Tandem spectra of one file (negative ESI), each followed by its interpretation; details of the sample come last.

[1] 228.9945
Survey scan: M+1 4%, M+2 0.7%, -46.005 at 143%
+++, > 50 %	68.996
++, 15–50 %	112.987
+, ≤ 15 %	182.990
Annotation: Ion formula probably C4H3F6O4-. (p = 0.84). Observed at 900 s. Collision energy 53.
Assigned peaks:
68.996: CF3-
182.990: C3HF6O2-

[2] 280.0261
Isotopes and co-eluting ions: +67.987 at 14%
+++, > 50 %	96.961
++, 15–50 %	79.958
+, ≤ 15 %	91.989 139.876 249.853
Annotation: Likely inorganic or metal-containing ion. (p = 0.80). Observed at 900 s. Collision energy 53.

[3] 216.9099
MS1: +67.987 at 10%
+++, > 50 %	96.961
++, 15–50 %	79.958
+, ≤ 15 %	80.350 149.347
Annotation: Likely inorganic or metal-containing ion. This scan alone may not settle the call. (p = 0.78). Observed at 900 s. Collision energy 53.

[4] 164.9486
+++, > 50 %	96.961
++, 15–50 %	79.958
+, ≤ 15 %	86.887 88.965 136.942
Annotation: Likely inorganic or metal-containing ion. This scan alone may not settle the call. (p = 0.78). Observed at 901 s. Collision energy 53.

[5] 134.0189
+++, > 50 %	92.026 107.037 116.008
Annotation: Ion formula probably C5HN4O-. The selected precursor is its M+1 isotope peak. The spectrum may be mixed. Observed at 901 s. Collision energy 53.

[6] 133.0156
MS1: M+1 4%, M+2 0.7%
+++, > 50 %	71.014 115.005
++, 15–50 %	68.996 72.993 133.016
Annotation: Ion formula probably C5HN4O-. This scan alone may not settle the call. Observed at 903 s. Collision energy 53.

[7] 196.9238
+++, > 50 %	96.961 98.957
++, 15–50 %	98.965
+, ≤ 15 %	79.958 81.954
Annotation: Likely inorganic or metal-containing ion. (p = 0.80). Observed at 903 s. Collision energy 53.

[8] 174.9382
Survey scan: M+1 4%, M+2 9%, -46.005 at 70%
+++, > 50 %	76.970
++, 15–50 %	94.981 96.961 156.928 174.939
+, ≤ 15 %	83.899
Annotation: Likely inorganic or metal-containing ion. (p = 0.80). Observed at 903 s. Collision energy 53.

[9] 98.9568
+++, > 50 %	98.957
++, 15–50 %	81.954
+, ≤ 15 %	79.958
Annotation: Likely inorganic or metal-containing ion. (p = 0.80). Observed at 904 s. Collision energy 53.

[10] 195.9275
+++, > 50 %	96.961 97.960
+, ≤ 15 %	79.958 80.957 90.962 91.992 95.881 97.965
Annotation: Likely inorganic or metal-containing ion. (p = 0.80). Observed at 904 s. Collision energy 53.

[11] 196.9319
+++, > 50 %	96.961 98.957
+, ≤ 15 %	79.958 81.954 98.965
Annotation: Likely inorganic or metal-containing ion. (p = 0.80) The spectrum may be mixed. Observed at 904 s. Collision energy 53.

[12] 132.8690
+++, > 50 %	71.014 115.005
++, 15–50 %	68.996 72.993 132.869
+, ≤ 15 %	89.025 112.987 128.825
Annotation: Not annotated. The spectrum may be mixed. Observed at 907 s. Collision energy 53.

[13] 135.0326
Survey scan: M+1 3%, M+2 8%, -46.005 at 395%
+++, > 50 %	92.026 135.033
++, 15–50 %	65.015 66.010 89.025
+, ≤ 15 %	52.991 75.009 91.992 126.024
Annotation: Precursor loses HNCO to 92.026. Observed at 909 s. Collision energy 53.

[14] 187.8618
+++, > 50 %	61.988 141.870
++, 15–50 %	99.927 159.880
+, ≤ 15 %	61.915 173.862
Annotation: Likely inorganic or metal-containing ion. (p = 0.80). Observed at 910 s. Collision energy 53.

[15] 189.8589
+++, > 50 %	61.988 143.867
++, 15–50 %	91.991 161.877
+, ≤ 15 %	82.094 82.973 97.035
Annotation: Likely inorganic or metal-containing ion. This scan alone may not settle the call. (p = 0.78). Observed at 910 s. Collision energy 53.

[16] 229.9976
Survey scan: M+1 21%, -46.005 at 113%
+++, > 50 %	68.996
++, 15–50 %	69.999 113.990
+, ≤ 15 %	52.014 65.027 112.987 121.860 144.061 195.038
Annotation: Ion formula probably C4H3F6O4-. The selected precursor is its M+1 isotope peak. (p = 0.82). Observed at 913 s. Collision energy 53.

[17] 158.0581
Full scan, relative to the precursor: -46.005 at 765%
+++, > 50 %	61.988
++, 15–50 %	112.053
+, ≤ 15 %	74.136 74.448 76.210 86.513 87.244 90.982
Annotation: Ion formula probably C3H13NO4P-. This scan alone may not settle the call. Observed at 913 s. Collision energy 53.

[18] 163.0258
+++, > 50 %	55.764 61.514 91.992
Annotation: Ion formula probably C6H3N4O2-. This scan alone may not settle the call. The spectrum may be mixed. Observed at 913 s. Collision energy 53.

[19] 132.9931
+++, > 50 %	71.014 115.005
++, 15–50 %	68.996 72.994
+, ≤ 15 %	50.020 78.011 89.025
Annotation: Small ions: 71.014 C3H3O2-. The spectrum may be mixed. Observed at 914 s. Collision energy 53.

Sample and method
Organism: Mus musculus
Acquired on: Thermo Q Exactive Orbitrap
Preparation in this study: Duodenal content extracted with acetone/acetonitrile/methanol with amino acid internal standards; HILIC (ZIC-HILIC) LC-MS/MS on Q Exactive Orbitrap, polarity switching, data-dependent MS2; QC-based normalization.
Treatment: intracerebroventricular leptin
Material: duodenum intestinal content
Time: 4 h after injection
Dose: 3 µg per mouse
Run details: sample source: Intestinal content
Project: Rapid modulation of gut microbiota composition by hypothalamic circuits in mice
